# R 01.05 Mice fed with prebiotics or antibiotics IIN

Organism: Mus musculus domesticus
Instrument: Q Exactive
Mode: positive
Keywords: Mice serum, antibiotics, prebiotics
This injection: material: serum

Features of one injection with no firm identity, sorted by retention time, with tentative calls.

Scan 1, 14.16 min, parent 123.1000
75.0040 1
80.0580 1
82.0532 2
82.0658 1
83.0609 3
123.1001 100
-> No confident formula. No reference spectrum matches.

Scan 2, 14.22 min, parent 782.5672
55.0550 7 C4H7+
56.0503 5 C3H6N+
57.0708 10 C4H9+
60.0816 24 C3H10N+
67.0551 7 C5H7+
69.0706 6 C5H9+
71.0737 13
71.0863 4 C5H11+
81.0706 9 C6H9+
83.0861 4 C6H11+
86.0970 83 C5H12N+
95.0861 6 C7H11+
104.1073 4
109.1018 4
125.0000 27
146.9819 29
184.0734 100
782.5674 31 precursor
-> The ion is C42H82NNaO8P+. Class: Glycerophospholipids.

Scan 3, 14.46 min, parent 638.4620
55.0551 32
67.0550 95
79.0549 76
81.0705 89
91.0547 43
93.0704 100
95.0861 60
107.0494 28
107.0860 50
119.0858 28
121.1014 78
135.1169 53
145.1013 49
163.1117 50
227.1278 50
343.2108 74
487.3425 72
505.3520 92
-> Fragments with one fitting formula: 121.1014 C9H13+, 119.0858 C9H11+, 107.0860 C8H11+, 95.0861 C7H11+, 93.0704 C7H9+, 91.0547 C7H7+, 81.0705 C6H9+, 79.0549 C6H7+, 67.0550 C5H7+, 55.0551 C4H7+. No confident formula. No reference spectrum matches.

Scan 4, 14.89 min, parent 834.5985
57.0707 3
60.0816 17 C3H10N+
67.0551 5 C5H7+
71.0736 9
81.0705 3
86.0970 70 C5H12N+
93.0064 2
95.0862 3
125.0002 25 C2H6O4P+
146.9817 11
184.0734 100
197.1210 2
362.3119 2
778.0141 2
834.5944 7
-> The ion is C48H85NO8P+.

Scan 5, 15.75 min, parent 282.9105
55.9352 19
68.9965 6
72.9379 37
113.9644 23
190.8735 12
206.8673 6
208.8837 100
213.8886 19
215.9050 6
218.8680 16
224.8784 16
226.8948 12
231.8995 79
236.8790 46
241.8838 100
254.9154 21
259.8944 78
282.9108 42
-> Likely inorganic or metal-containing ion.

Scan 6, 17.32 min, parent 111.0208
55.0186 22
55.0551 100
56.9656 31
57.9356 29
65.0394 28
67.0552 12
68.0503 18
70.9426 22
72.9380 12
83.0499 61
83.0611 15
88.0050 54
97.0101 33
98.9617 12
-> Fragments with one fitting formula: 55.0186 C3H3O+. No confident formula. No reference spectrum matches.

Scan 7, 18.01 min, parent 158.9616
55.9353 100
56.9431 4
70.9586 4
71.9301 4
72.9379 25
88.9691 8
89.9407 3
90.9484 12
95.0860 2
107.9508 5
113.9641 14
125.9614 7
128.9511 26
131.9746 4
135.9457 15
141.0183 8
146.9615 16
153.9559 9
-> Likely inorganic or metal-containing ion.
